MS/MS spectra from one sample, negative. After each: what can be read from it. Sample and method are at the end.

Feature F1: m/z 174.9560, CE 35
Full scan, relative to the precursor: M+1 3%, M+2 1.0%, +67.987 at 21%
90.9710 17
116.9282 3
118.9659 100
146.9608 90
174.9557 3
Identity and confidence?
Reads as calcium adduct ion (CaC3H3O6-). Confidence 0.89. Eluted at 13.4 min.

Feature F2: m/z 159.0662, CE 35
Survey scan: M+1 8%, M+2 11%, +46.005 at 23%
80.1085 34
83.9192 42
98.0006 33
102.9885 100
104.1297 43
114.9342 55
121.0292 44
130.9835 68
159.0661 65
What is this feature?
Composition C7H11O4-; not identified further. A better scan would help confirm this. Some main peaks are unassigned, so the spectrum may be mixed. Eluted at 13.5 min.

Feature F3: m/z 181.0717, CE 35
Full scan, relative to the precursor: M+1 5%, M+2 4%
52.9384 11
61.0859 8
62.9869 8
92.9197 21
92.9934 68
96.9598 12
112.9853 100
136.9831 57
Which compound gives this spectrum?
Best ion formula, uncertain: C6H13O6-. Some main peaks are unassigned, so the spectrum may be mixed. Eluted at 13.7 min.

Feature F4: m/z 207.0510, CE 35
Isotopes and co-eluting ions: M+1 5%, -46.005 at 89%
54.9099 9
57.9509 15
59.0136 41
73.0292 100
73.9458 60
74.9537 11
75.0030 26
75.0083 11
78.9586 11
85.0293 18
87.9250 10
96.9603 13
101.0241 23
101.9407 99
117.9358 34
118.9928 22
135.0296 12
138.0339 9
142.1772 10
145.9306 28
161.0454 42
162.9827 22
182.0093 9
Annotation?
Composition C7H11O7-; not identified further. Some main peaks are unassigned, so the spectrum may be mixed. Eluted at 13.8 min.

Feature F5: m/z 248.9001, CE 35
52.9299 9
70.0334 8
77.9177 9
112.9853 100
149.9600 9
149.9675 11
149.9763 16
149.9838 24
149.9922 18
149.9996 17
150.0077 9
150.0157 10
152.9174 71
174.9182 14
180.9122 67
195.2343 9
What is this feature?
Reads as inorganic or metal-containing ion. Confidence 0.80. The spectrum may be mixed. Eluted at 13.9 min.

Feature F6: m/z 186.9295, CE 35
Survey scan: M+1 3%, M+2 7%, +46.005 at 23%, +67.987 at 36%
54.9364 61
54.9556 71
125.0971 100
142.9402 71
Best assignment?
Reads as inorganic or metal-containing ion. Confidence 0.65. Eluted at 14.0 min.

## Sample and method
Species: Homo sapiens
MS platform: Thermo Fusion Tribrid Orbitrap
Study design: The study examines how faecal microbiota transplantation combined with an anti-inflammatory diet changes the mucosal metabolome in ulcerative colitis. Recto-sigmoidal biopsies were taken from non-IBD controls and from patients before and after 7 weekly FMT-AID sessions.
Sample metadata: treatment: none (non-IBD control); material: colon biopsy; clinical group: non-IBD control; factor: Control; chromatography: Reversed phase; ACQUITY UPLC CSH C18 (100 x 1 mm, 1.7 um)
Title: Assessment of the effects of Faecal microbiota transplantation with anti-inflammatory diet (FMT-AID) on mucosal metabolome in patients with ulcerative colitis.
